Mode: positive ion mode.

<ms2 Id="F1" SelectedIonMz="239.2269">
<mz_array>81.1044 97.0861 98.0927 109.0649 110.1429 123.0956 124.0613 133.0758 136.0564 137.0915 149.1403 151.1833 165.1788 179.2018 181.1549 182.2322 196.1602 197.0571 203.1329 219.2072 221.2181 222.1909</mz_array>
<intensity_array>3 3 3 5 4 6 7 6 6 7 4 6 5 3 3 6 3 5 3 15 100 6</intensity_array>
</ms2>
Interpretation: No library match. No formula scored well. Mass differences fit H2O to 221.2181. RT = 20.3 min

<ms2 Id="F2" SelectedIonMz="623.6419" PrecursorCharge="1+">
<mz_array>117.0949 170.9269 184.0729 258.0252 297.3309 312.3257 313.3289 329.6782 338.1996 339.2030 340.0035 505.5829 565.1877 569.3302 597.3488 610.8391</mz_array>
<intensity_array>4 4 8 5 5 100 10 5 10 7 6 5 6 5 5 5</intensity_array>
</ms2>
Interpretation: Best ion formula, uncertain: C40H83N2O2+. RT = 31.3 min.
Annotated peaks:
- 312.3257: C20H42NO+

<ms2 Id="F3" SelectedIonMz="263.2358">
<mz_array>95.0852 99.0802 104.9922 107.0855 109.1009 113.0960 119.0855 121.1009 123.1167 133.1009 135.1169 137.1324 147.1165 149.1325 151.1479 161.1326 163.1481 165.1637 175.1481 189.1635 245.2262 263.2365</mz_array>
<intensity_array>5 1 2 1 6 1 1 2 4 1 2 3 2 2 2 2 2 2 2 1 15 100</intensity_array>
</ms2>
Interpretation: Likely the lipid FA 18:2 (C18H32O2, [M+H-H2O]+). RT = 32.9 min.
Annotated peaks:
- 95.0852: C7H11+
- 99.0802: C6H11O+
- 107.0855: C8H11+
- 109.1009: C8H13+
- 113.0960: C7H13O+
- 119.0855: C9H11+
- 121.1009: C9H13+
- 123.1167: C9H15+
- 133.1009: C10H13+
- 135.1169: C10H15+
- 137.1324: C10H17+
- 147.1165: C11H15+
- 149.1325: C11H17+
- 151.1479: C11H19+
- 161.1326: C12H17+
- 163.1481: C12H19+
- 165.1637: C12H21+ (C6H10O lost)
- 175.1481: C13H19+ (C5H12O lost)
- 189.1635: C14H21+ (C4H10O lost)
- 245.2262: C18H29+ (H2O lost)
- 263.2365: precursor

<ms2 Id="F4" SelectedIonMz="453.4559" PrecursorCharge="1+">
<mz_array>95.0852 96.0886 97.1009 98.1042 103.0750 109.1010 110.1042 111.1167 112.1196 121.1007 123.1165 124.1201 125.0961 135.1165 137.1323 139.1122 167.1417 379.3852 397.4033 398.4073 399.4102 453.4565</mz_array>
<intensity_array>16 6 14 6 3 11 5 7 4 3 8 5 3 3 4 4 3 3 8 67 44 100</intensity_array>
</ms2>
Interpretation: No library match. No formula scored well. Low-mass fragments fit 139.1122 C9H15O+, 137.1323 C10H17+, 123.1165 C9H15+, 111.1167 C8H15+, 109.1010 C8H13+, 97.1009 C7H13+, 95.0852 C7H11+. RT = 61.4 min

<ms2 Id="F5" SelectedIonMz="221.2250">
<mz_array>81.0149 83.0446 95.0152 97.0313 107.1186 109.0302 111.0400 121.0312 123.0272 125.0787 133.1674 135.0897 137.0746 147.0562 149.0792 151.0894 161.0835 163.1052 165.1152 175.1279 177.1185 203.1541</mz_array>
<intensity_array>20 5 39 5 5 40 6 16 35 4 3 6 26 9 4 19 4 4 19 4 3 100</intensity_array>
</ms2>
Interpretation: Ion formula C16H29+; adduct and structure open. This scan alone may not settle the call. Some main peaks are unassigned, so the spectrum may be mixed. RT = 21.8 min

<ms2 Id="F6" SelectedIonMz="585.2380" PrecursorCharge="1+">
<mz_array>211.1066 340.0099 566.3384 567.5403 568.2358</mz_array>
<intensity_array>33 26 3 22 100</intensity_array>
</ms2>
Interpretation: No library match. Candidate ion formulas, none certain: C26H41N4O7S2+ (74% of fragment height). RT = 39.3 min

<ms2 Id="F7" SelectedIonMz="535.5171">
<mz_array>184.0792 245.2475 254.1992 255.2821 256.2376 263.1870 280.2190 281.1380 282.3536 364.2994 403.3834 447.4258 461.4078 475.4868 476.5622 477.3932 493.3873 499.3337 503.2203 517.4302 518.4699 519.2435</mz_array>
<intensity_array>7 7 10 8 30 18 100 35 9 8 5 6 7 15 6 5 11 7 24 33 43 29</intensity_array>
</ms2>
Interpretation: Best ion formula, uncertain: C34H67N2O2+. This ion alone may not settle the call. RT = 21.7 min

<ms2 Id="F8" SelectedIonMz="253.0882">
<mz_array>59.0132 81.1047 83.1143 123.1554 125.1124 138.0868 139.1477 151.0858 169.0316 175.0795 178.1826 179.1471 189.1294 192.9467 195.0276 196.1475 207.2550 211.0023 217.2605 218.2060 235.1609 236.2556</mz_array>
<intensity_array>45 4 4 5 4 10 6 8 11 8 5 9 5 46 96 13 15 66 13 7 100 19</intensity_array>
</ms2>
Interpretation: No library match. No formula scored well. Low-mass fragments fit 59.0132 C2H3O2+. RT = 42.8 min

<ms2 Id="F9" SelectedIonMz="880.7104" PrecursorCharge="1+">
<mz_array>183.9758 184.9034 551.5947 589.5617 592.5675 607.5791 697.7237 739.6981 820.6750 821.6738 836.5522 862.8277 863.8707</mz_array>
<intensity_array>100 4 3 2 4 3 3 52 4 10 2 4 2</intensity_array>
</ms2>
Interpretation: Best ion formula, uncertain: C52H99NO7P+. Class: Glycerophospholipids. RT = 65.9 min.
Annotated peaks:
- 739.6981: C50H91O3+
- 821.6738: C50H94O6P+ (C2H5NO lost)

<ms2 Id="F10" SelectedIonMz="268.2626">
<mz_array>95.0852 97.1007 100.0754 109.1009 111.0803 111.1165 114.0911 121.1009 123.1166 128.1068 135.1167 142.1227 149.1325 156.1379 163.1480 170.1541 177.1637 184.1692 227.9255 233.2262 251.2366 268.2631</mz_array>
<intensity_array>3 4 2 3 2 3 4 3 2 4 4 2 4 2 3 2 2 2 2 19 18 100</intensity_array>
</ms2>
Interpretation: Likely the lipid FA 17:1 amide (C17H33NO, [M+H]+). RT = 43.4 min.
Annotated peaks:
- 95.0852: C7H11+
- 97.1007: C7H13+
- 100.0754: C5H10NO+
- 109.1009: C8H13+
- 111.0803: C7H11O+
- 111.1165: C8H15+
- 114.0911: C6H12NO+
- 121.1009: C9H13+
- 123.1166: C9H15+
- 128.1068: C7H14NO+
- 135.1167: C10H15+
- 142.1227: C8H16NO+
- 156.1379: C9H18NO+
- 170.1541: C10H20NO+ (C7H14 lost)
- 184.1692: C11H22NO+ (C6H12 lost)
- 233.2262: C17H29+ (H2O + NH3 lost)
- 251.2366: C17H31O+ (NH3 lost)
- 268.2631: precursor

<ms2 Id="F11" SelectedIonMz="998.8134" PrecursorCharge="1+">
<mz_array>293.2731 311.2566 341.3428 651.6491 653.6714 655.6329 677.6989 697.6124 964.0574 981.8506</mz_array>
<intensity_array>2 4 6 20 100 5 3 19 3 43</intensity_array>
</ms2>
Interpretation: Best ion formula, uncertain: C65H108NO6+. RT = 70.3 min

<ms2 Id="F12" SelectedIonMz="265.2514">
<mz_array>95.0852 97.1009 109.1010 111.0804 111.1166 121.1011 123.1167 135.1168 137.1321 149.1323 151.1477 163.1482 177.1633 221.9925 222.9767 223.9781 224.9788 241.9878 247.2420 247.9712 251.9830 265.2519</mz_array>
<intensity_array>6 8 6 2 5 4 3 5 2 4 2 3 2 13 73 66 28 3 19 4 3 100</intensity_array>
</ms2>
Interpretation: Ion formula C18H33O+; adduct and structure open. Some main peaks are unassigned, so the spectrum may be mixed. RT = 76.0 min

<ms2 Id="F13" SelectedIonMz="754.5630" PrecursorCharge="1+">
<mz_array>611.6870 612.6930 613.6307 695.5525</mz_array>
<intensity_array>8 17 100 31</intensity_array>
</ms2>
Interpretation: Best ion formula, uncertain: C43H79NO7P+. What was isolated is the M+2 isotope of that ion. RT = 56.3 min

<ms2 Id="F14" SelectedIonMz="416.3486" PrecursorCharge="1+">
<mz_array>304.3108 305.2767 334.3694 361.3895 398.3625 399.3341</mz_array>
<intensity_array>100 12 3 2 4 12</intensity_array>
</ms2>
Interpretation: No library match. Candidate ion formulas, none certain: C27H46NO2+ (36% of fragment height). RT = 35.3 min

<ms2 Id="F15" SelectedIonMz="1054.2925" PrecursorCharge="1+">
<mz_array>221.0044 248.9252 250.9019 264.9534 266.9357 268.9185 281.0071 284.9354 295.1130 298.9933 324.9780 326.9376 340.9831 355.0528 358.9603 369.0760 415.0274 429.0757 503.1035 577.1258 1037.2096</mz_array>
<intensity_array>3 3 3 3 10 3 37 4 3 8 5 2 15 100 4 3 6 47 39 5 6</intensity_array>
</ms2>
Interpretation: Likely siloxane background ion. This scan alone may not settle the call. RT = 68.2 min

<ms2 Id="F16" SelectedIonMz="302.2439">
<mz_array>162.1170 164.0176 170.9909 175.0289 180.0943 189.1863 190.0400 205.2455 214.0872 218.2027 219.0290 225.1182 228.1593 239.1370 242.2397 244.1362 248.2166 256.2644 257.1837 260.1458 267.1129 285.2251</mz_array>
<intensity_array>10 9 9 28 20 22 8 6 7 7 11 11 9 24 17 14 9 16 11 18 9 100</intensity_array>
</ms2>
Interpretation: Ion formula C18H33NNaO+; adduct and structure open. This ion alone may not settle the call. Some main peaks are unassigned, so the spectrum may be mixed. RT = 32.3 min

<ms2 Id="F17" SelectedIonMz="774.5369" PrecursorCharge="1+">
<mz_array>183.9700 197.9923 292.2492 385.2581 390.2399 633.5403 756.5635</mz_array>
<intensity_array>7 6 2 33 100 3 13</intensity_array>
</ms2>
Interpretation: Best ion formula, uncertain: C45H77NO7P+. Class: Glycerophospholipids. This scan alone may not settle the call. RT = 55.5 min.
Annotated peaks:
- 390.2399: C19H37NO5P+

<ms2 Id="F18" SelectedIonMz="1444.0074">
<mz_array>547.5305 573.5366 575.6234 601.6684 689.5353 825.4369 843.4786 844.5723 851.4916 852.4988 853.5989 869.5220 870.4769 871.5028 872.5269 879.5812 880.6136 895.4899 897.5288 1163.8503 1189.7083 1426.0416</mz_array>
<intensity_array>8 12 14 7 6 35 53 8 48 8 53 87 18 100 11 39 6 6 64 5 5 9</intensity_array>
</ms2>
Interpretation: Best ion formula, uncertain: C79H146NO17P2+. What was isolated is the M+1 isotope of that ion. RT = 65.0 min

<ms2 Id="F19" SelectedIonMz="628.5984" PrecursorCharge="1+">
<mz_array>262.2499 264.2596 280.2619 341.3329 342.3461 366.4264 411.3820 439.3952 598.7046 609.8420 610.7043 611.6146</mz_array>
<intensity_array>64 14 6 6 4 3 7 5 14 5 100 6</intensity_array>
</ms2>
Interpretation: Ion formula C42H78NO2+; adduct and structure open. This scan alone may not settle the call. Some main peaks are unassigned, so the spectrum may be mixed. RT = 62.3 min

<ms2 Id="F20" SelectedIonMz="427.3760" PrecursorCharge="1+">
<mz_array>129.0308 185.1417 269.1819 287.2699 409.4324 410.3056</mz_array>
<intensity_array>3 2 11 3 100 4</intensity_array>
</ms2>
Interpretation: Ion formula C26H51O4+; adduct and structure open. This scan alone may not settle the call. Some main peaks are unassigned, so the spectrum may be mixed. RT = 29.9 min

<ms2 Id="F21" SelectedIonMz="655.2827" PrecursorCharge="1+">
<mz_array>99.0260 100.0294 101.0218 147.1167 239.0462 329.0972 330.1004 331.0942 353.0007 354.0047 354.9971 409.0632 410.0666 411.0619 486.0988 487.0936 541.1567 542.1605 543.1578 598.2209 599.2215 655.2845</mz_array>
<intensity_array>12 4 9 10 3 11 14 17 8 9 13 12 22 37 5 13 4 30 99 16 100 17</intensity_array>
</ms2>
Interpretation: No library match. No formula scored well. Mass differences fit C4H8 to 599.2215. Low-mass fragments fit 147.1167 C11H15+. RT = 28.3 min

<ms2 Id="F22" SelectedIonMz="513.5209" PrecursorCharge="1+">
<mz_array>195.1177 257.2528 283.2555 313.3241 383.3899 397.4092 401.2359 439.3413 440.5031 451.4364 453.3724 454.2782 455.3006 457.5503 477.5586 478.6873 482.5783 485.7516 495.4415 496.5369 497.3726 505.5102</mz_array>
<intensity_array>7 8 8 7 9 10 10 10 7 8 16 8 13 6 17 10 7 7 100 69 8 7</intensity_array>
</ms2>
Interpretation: Likely inorganic or metal-containing ion. This scan alone may not settle the call. RT = 66.0 min

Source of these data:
Source: Homo sapiens
Mass spectrometer: LTQ Orbitrap Velos
Sample: method: lipidomics, positive mode; time: 3 hours; treatment: MERS-CoV delta4b mutant infection; material: Calu-3 2B4 cells
Dataset: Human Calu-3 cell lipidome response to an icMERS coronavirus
